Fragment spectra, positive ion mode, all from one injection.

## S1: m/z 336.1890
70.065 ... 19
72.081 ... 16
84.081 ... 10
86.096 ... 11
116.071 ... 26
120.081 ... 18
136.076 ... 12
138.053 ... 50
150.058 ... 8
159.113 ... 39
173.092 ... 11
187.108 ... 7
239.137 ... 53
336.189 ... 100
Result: [M+Na]+ of C15H27N3O4; a weak lead is Val-Val-Pro, CC(C)C(N)C(=O)NC(C(=O)N1CCCC1C(=O)O)C(C)C or something close to it. RT 0.9 min.
Possible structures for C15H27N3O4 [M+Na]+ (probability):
- Val-Val-Pro, CC(C)C(N)C(=O)NC(C(=O)N1CCCC1C(=O)O)C(C)C (35%)
- something else (65%)
Peak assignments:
- 336.189 C15H27N3NaO4+ (precursor)
- 239.137 C10H20N2NaO3+
- 187.108 C8H15N2O3+
- 173.092 C7H13N2O3+
- 159.113 C7H15N2O2+
- 138.053 C5H9NNaO2+
- 136.076 C8H10NO+
- 120.081 C8H10N+
- 116.071 C5H10NO2+
- 86.096 C5H12N+
- 84.081 C5H10N+
- 72.081 C4H10N+
- 70.065 C4H8N+

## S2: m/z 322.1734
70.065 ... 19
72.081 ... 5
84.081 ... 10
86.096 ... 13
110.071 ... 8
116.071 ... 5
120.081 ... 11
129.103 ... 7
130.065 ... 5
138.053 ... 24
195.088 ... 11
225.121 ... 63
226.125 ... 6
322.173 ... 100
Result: Likely formula C14H25N3O4 ([M+Na]+, ion C14H25N3NaO4+). Another ion of the same compound would help confirm this. RT 0.9 min.
Peak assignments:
- 322.173 C14H25N3NaO4+ (precursor)
- 225.121 C9H18N2NaO3+
- 138.053 C5H9NNaO2+
- 130.065 C9H8N+
- 129.103 C6H13N2O+
- 120.081 C8H10N+
- 116.071 C5H10NO2+
- 110.071 C5H8N3+
- 86.096 C5H12N+
- 84.081 C5H10N+
- 72.081 C4H10N+
- 70.065 C4H8N+

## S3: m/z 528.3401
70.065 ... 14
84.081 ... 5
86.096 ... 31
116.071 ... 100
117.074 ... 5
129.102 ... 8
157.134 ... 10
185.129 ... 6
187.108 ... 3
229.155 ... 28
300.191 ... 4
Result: Fragments with one fitting formula: 157.134 C8H17N2O+, 129.102 C6H13N2O+, 116.071 C5H10NO2+, 86.096 C5H12N+, 84.081 C5H10N+, 70.065 C4H8N+. Possible markers: 86.096 (leucine or isoleucine immonium). RT 1.0 min.

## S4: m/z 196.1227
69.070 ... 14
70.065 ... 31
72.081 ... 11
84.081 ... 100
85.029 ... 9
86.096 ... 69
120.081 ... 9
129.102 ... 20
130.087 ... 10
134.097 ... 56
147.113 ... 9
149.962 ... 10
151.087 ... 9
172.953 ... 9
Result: Fragments with one fitting formula: 151.087 C8H11N2O+, 134.097 C9H12N+, 130.087 C6H12NO2+, 129.102 C6H13N2O+, 120.081 C8H10N+, 86.096 C5H12N+, 72.081 C4H10N+. Possible markers: 86.096 (leucine or isoleucine immonium). RT 1.0 min.

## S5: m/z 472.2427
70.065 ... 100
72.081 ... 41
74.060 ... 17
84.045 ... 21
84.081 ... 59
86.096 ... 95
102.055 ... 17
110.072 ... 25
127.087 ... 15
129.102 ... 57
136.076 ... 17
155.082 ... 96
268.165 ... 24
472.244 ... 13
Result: Likely formula C20H33N5O8 ([M+H]+, ion C20H34N5O8+). Class: Polypeptides. RT 1.0 min.
Peak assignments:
- 472.244 C20H34N5O8+ (precursor)
- 268.165 C13H22N3O3+
- 155.082 C7H11N2O2+
- 136.076 C8H10NO+
- 129.102 C6H13N2O+
- 127.087 C6H11N2O+
- 110.072 C5H8N3+
- 102.055 C4H8NO2+
- 86.096 C5H12N+
- 84.081 C5H10N+
- 84.045 C4H6NO+
- 74.060 C3H8NO+
- 72.081 C4H10N+
- 70.065 C4H8N+

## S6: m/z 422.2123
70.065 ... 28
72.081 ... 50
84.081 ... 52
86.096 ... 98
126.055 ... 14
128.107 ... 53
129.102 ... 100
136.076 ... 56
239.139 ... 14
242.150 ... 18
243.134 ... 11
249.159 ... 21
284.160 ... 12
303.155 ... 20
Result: Ion formula probably C17H32N3O9+. Another ion of the same compound would help confirm this. RT 1.1 min.
Peak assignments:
- 303.155 C13H23N2O6+
- 284.160 C13H22N3O4+
- 249.159 C14H21N2O2+
- 243.134 C11H19N2O4+
- 242.150 C11H20N3O3+
- 239.139 C12H19N2O3+
- 136.076 C8H10NO+
- 129.102 C6H13N2O+
- 128.107 C7H14NO+
- 126.055 C6H8NO2+
- 86.096 C5H12N+
- 84.081 C5H10N+
- 72.081 C4H10N+
- 70.065 C4H8N+

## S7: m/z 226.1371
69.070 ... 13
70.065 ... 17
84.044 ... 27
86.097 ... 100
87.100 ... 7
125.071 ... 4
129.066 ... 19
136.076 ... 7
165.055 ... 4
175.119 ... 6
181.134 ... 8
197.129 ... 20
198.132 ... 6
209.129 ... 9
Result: Fragments with one fitting formula: 86.097 C5H12N+, 70.065 C4H8N+, 69.070 C5H9+. Possible markers: 86.097 (leucine or isoleucine immonium), 70.065 (proline immonium). RT 1.1 min.

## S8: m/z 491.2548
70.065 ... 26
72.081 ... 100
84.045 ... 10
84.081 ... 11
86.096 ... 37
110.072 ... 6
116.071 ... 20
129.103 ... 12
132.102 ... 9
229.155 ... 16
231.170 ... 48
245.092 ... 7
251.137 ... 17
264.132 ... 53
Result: Fragments with one fitting formula: 132.102 C6H14NO2+, 129.103 C6H13N2O+, 116.071 C5H10NO2+, 86.096 C5H12N+, 84.081 C5H10N+, 84.045 C4H6NO+, 72.081 C4H10N+, 70.065 C4H8N+. Possible markers: 86.096 (leucine or isoleucine immonium), 70.065 (proline immonium). RT 1.1 min.

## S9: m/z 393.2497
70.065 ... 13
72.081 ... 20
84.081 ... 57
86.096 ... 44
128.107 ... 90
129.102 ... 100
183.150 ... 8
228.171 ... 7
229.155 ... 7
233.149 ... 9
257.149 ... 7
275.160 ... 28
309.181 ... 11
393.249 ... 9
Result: [M+H]+ of C20H32N4O4; a weak lead is Lys-Val-Phe, CC(C)C(NC(=O)C(N)CCCCN)C(=O)NC(Cc1ccccc1)C(=O)O or something close to it. Class: Polypeptides. RT 1.2 min.
Possible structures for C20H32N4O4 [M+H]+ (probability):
- Lys-Val-Phe, CC(C)C(NC(=O)C(N)CCCCN)C(=O)NC(Cc1ccccc1)C(=O)O (16%)
- something else (84%)
Peak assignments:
- 393.249 C20H33N4O4+ (precursor)
- 309.181 C16H25N2O4+
- 257.149 C12H21N2O4+
- 233.149 C10H21N2O4+
- 229.155 C11H21N2O3+
- 228.171 C11H22N3O2+
- 183.150 C10H19N2O+
- 129.102 C6H13N2O+
- 128.107 C7H14NO+
- 86.096 C5H12N+
- 84.081 C5H10N+
- 72.081 C4H10N+
- 70.065 C4H8N+

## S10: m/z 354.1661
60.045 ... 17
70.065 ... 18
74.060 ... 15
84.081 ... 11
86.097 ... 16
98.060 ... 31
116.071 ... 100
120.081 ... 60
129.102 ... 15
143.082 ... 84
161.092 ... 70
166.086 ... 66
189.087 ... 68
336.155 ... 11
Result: Likely Ser-Thr-Phe, CC(O)C(NC(=O)C(N)CO)C(=O)NC(Cc1ccccc1)C(=O)O or a close isomer (C16H23N3O6, [M+H]+). Class: Polypeptides. RT 1.2 min.
Possible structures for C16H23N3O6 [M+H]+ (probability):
- Ser-Thr-Phe, CC(O)C(NC(=O)C(N)CO)C(=O)NC(Cc1ccccc1)C(=O)O (71%)
- something else (29%)
Peak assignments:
- 336.155 C16H22N3O5+
- 189.087 C7H13N2O4+
- 166.086 C9H12NO2+
- 161.092 C6H13N2O3+
- 143.082 C6H11N2O2+
- 129.102 C6H13N2O+
- 120.081 C8H10N+
- 116.071 C5H10NO2+
- 98.060 C5H8NO+
- 86.097 C5H12N+
- 84.081 C5H10N+
- 74.060 C3H8NO+
- 70.065 C4H8N+
- 60.045 C2H6NO+

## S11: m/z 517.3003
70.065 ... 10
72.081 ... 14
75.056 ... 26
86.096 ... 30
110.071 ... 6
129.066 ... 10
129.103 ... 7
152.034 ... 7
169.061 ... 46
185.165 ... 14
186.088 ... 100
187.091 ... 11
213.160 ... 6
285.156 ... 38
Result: Fragments with one fitting formula: 169.061 C7H9N2O3+, 129.103 C6H13N2O+, 129.066 C5H9N2O2+, 110.071 C5H8N3+, 86.096 C5H12N+, 75.056 C2H7N2O+, 72.081 C4H10N+, 70.065 C4H8N+. Possible markers: 86.096 (leucine or isoleucine immonium). RT 1.2 min.

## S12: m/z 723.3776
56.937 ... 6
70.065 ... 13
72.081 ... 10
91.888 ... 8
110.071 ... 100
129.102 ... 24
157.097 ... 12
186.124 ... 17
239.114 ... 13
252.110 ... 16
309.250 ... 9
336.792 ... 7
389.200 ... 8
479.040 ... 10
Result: Fragments with one fitting formula: 157.097 C7H13N2O2+, 129.102 C6H13N2O+, 110.071 C5H8N3+, 72.081 C4H10N+, 70.065 C4H8N+. Possible markers: 110.071 (histidine immonium). RT 1.3 min.

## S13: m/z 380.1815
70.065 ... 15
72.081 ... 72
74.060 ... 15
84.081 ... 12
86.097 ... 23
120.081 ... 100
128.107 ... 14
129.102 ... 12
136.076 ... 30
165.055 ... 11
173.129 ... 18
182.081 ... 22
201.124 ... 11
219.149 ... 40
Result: Likely Val-Phe-Asp, CC(C)C(N)C(=O)NC(Cc1ccccc1)C(=O)NC(CC(=O)O)C(=O)O or a close isomer (C18H25N3O6, [M+H]+). Class: Polypeptides. RT 1.3 min.
Possible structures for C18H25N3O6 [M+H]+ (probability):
- Val-Phe-Asp, CC(C)C(N)C(=O)NC(Cc1ccccc1)C(=O)NC(CC(=O)O)C(=O)O (70%)
- something else (30%)
Peak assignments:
- 219.149 C13H19N2O+
- 201.124 C9H17N2O3+
- 182.081 C9H12NO3+
- 173.129 C8H17N2O2+
- 165.055 C9H9O3+
- 136.076 C8H10NO+
- 129.102 C6H13N2O+
- 128.107 C7H14NO+
- 120.081 C8H10N+
- 86.097 C5H12N+
- 84.081 C5H10N+
- 74.060 C3H8NO+
- 72.081 C4H10N+
- 70.065 C4H8N+

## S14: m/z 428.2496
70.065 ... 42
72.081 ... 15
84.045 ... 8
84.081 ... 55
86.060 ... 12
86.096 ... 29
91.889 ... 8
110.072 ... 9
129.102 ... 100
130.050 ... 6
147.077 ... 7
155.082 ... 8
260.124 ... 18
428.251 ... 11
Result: Fragments with one fitting formula: 155.082 C7H11N2O2+, 147.077 C5H11N2O3+, 130.050 C5H8NO3+, 129.102 C6H13N2O+, 110.072 C5H8N3+, 86.096 C5H12N+, 86.060 C4H8NO+, 84.081 C5H10N+, 84.045 C4H6NO+, 72.081 C4H10N+, 70.065 C4H8N+. Possible markers: 86.096 (leucine or isoleucine immonium), 84.081 (lysine or pipecolate immonium), 70.065 (proline immonium). Ranked ion formulas (unconfirmed): C19H34N5O6+ (96% of fragment height). RT 1.3 min.

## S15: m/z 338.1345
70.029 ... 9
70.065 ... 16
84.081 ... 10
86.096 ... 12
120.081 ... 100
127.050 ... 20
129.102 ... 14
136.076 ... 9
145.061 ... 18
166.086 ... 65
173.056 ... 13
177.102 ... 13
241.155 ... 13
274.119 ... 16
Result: Likely Gly-Asp-Phe, NCC(=O)NC(CC(=O)O)C(=O)NC(Cc1ccccc1)C(=O)O or a close isomer (C15H19N3O6, [M+H]+). Class: Carboxylic acids and derivatives. RT 1.4 min.
Possible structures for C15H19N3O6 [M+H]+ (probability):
- Gly-Asp-Phe, NCC(=O)NC(CC(=O)O)C(=O)NC(Cc1ccccc1)C(=O)O (70%)
- something else (30%)
Peak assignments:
- 274.119 C14H16N3O3+
- 177.102 C10H13N2O+
- 173.056 C6H9N2O4+
- 166.086 C9H12NO2+
- 145.061 C5H9N2O3+
- 136.076 C8H10NO+
- 129.102 C6H13N2O+
- 127.050 C5H7N2O2+
- 120.081 C8H10N+
- 86.096 C5H12N+
- 84.081 C5H10N+
- 70.065 C4H8N+
- 70.029 C3H4NO+

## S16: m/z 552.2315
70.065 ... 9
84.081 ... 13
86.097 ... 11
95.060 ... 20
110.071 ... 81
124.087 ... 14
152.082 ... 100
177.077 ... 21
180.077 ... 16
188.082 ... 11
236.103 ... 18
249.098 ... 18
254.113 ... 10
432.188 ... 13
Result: Fragments with one fitting formula: 152.082 C7H10N3O+, 124.087 C6H10N3+, 110.071 C5H8N3+, 95.060 C5H7N2+, 86.097 C5H12N+, 84.081 C5H10N+, 70.065 C4H8N+. Possible markers: 110.071 (histidine immonium). RT 1.5 min.

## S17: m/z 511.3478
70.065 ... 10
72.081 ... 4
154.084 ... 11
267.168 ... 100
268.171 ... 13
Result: [2M+Na]+ of C12H24N2O3; a weak lead is Leucylleucine, CC(C)CC(N)C(=O)NC(CC(C)C)C(=O)O or something close to it. Class: Carboxylic acids and derivatives. Another ion of the same compound would help confirm this. RT 1.6 min.
Peak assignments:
- 267.168 C12H24N2NaO3+
- 154.084 C6H13NNaO2+
- 70.065 C4H8N+

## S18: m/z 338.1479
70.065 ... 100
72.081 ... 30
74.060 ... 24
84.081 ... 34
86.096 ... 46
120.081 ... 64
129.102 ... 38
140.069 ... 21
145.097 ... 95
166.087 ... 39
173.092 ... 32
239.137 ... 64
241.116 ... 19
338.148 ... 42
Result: Likely formula C14H25N3O4 ([M+K]+, ion C14H25KN3O4+). Another ion of the same compound would help confirm this. RT 1.8 min.
Peak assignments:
- 338.148 C14H25KN3O4+ (precursor)
- 173.092 C7H13N2O3+
- 166.087 C9H12NO2+
- 145.097 C6H13N2O2+
- 129.102 C6H13N2O+
- 120.081 C8H10N+
- 86.096 C5H12N+
- 84.081 C5H10N+
- 74.060 C3H8NO+
- 72.081 C4H10N+
- 70.065 C4H8N+

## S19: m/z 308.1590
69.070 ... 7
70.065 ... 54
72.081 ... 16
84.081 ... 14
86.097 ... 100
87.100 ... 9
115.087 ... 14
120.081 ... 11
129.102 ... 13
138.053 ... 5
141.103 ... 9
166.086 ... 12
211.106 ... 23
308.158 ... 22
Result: Likely formula C13H23N3O4 ([M+Na]+, ion C13H23N3NaO4+). RT 1.8 min.
Peak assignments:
- 308.158 C13H23N3NaO4+ (precursor)
- 211.106 C8H16N2NaO3+
- 166.086 C9H12NO2+
- 141.103 C7H13N2O+
- 138.053 C5H9NNaO2+
- 129.102 C6H13N2O+
- 120.081 C8H10N+
- 115.087 C5H11N2O+
- 86.097 C5H12N+
- 84.081 C5H10N+
- 72.081 C4H10N+
- 70.065 C4H8N+
- 69.070 C5H9+

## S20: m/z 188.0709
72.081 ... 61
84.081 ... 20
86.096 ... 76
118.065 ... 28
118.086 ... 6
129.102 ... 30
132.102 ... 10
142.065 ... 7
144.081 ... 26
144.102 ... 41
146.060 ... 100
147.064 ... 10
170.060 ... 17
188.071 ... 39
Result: Composition C11H10NO2+; not identified further. This scan alone may not settle the call. RT 1.8 min.

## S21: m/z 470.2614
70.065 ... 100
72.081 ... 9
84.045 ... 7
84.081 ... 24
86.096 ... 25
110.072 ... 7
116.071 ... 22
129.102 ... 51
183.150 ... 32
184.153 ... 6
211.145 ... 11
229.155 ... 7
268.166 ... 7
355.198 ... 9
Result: Likely formula C21H35N5O7 ([M+H]+, ion C21H36N5O7+). RT 1.8 min.
Peak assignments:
- 355.198 C16H27N4O5+
- 268.166 C13H22N3O3+
- 229.155 C11H21N2O3+
- 211.145 C11H19N2O2+
- 183.150 C10H19N2O+
- 129.102 C6H13N2O+
- 116.071 C5H10NO2+
- 110.072 C5H8N3+
- 86.096 C5H12N+
- 84.081 C5H10N+
- 84.045 C4H6NO+
- 72.081 C4H10N+
- 70.065 C4H8N+

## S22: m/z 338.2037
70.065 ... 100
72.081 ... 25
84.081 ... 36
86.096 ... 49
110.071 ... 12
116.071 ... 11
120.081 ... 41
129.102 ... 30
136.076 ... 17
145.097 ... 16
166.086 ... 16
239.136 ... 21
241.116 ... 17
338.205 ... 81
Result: Ion formula probably C15H29N3NaO4+. RT 1.8 min.
Peak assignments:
- 338.205 C15H29N3NaO4+ (precursor)
- 241.116 C9H18N2NaO4+
- 239.136 C10H20N2NaO3+
- 166.086 C9H12NO2+
- 145.097 C6H13N2O2+
- 136.076 C8H10NO+
- 129.102 C6H13N2O+
- 120.081 C8H10N+
- 116.071 C5H10NO2+
- 110.071 C5H8N3+
- 86.096 C5H12N+
- 84.081 C5H10N+
- 72.081 C4H10N+
- 70.065 C4H8N+

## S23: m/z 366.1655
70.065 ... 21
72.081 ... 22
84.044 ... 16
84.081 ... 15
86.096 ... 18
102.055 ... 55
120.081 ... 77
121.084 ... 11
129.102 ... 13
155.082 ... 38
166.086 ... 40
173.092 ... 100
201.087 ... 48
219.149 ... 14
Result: [M+H]+ of C17H23N3O6; a weak lead is Glu-Ala-Phe, CC(NC(=O)C(N)CCC(=O)O)C(=O)NC(Cc1ccccc1)C(=O)O or something close to it. RT 1.9 min.
Possible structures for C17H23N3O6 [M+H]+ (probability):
- Glu-Ala-Phe, CC(NC(=O)C(N)CCC(=O)O)C(=O)NC(Cc1ccccc1)C(=O)O (42%)
- something else (58%)
Peak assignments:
- 219.149 C13H19N2O+
- 201.087 C8H13N2O4+
- 173.092 C7H13N2O3+
- 166.086 C9H12NO2+
- 155.082 C7H11N2O2+
- 129.102 C6H13N2O+
- 120.081 C8H10N+
- 102.055 C4H8NO2+
- 86.096 C5H12N+
- 84.081 C5H10N+
- 84.044 C4H6NO+
- 72.081 C4H10N+
- 70.065 C4H8N+

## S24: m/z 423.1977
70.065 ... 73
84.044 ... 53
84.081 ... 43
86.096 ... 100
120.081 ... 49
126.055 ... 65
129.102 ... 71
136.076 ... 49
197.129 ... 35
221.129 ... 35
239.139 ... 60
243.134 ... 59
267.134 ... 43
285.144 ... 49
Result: Likely formula C17H30N2O10 ([M+H]+, ion C17H31N2O10+). RT 1.9 min.
Peak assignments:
- 285.144 C13H21N2O5+
- 243.134 C11H19N2O4+
- 239.139 C12H19N2O3+
- 221.129 C12H17N2O2+
- 197.129 C10H17N2O2+
- 136.076 C8H10NO+
- 129.102 C6H13N2O+
- 126.055 C6H8NO2+
- 120.081 C8H10N+
- 86.096 C5H12N+
- 84.081 C5H10N+
- 84.044 C4H6NO+
- 70.065 C4H8N+

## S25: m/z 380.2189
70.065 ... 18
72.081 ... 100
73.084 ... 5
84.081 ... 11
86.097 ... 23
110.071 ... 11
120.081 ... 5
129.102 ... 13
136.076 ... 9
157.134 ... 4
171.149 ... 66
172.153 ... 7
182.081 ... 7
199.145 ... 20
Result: [M+H]+ of C19H29N3O5; a weak lead is Val-Val-Tyr, CC(C)C(N)C(=O)NC(C(=O)NC(Cc1ccc(O)cc1)C(=O)O)C(C)C or something close to it. Class: Polypeptides. RT 2.0 min.
Possible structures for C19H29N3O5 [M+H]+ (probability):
- Val-Val-Tyr, CC(C)C(N)C(=O)NC(C(=O)NC(Cc1ccc(O)cc1)C(=O)O)C(C)C (57%)
- something else (43%)
Peak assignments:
- 199.145 C10H19N2O2+
- 182.081 C9H12NO3+
- 171.149 C9H19N2O+
- 157.134 C8H17N2O+
- 136.076 C8H10NO+
- 129.102 C6H13N2O+
- 120.081 C8H10N+
- 110.071 C5H8N3+
- 86.097 C5H12N+
- 84.081 C5H10N+
- 72.081 C4H10N+
- 70.065 C4H8N+

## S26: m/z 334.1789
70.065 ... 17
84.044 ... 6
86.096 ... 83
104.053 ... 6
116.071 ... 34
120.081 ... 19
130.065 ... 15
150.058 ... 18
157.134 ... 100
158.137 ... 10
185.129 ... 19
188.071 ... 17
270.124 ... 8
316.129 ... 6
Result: Likely formula C14H27N3O4S ([M+H]+, ion C14H28N3O4S+). This scan alone may not settle the call. RT 2.0 min.
Possible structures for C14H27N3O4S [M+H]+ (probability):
- Ala-Ile-Met, CCC(C)C(NC(=O)C(C)N)C(=O)NC(CCSC)C(=O)O (29%)
- Ala-Leu-Met, CSCCC(NC(=O)C(CC(C)C)NC(=O)C(C)N)C(=O)O (7%)
- something else (64%)
Peak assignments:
- 185.129 C9H17N2O2+
- 157.134 C8H17N2O+
- 150.058 C5H12NO2S+
- 130.065 C9H8N+
- 120.081 C8H10N+
- 116.071 C5H10NO2+
- 104.053 C4H10NS+
- 86.096 C5H12N+
- 84.044 C4H6NO+
- 70.065 C4H8N+

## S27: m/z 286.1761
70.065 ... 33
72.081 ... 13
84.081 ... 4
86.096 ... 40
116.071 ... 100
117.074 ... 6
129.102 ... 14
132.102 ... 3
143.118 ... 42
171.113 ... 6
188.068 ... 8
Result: [M+H]+ of C13H23N3O4; a weak lead is Ala-Val-Pro, CC(N)C(=O)NC(C(=O)N1CCCC1C(=O)O)C(C)C or something close to it. Class: Carboxylic acids and derivatives. RT 2.0 min.
Possible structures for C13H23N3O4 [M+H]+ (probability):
- Ala-Val-Pro, CC(N)C(=O)NC(C(=O)N1CCCC1C(=O)O)C(C)C (32%)
- Val-Ala-Pro, CC(NC(=O)C(N)C(C)C)C(=O)N1CCCC1C(=O)O (4%)
- CC(C)CC(N)C(=O)NCC(=O)N1CCCC1C(=O)O (4%)
- something else (60%)
Peak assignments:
- 171.113 C8H15N2O2+
- 143.118 C7H15N2O+
- 129.102 C6H13N2O+
- 116.071 C5H10NO2+
- 86.096 C5H12N+
- 84.081 C5H10N+
- 72.081 C4H10N+
- 70.065 C4H8N+

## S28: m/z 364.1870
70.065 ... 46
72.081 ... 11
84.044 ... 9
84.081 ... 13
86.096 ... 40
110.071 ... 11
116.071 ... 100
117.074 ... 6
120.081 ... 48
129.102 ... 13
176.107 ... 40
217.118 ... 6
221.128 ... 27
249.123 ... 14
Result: Likely Phe-Thr-Pro, CC(O)C(NC(=O)C(N)Cc1ccccc1)C(=O)N1CCCC1C(=O)O or a close isomer (C18H25N3O5, [M+H]+). Class: Carboxylic acids and derivatives. RT 2.1 min.
Possible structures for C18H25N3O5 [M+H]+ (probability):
- Phe-Thr-Pro, CC(O)C(NC(=O)C(N)Cc1ccccc1)C(=O)N1CCCC1C(=O)O (72%)
- something else (28%)
Peak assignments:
- 249.123 C13H17N2O3+
- 221.128 C12H17N2O2+
- 217.118 C9H17N2O4+
- 176.107 C11H14NO+
- 129.102 C6H13N2O+
- 120.081 C8H10N+
- 116.071 C5H10NO2+
- 110.071 C5H8N3+
- 86.096 C5H12N+
- 84.081 C5H10N+
- 84.044 C4H6NO+
- 72.081 C4H10N+
- 70.065 C4H8N+

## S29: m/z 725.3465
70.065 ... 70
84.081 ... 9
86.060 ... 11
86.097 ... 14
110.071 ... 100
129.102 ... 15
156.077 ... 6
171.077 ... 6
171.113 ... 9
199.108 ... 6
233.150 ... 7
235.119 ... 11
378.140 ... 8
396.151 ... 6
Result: Fragments with one fitting formula: 171.113 C8H15N2O2+, 171.077 C7H11N2O3+, 156.077 C6H10N3O2+, 129.102 C6H13N2O+, 110.071 C5H8N3+, 86.097 C5H12N+, 86.060 C4H8NO+, 84.081 C5H10N+, 70.065 C4H8N+. Possible markers: 110.071 (histidine immonium), 70.065 (proline immonium). RT 2.1 min.

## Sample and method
Organism: Bacteroides ovatus
Instrument: Q Exactive
Preparation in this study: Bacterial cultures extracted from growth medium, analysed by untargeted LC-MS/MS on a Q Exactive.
Material: bacterial culture
Treatment: bile acids added
Time: 72 h
Strain: G000154125 | Bacteroides ovatus ATCC 8483
Dataset: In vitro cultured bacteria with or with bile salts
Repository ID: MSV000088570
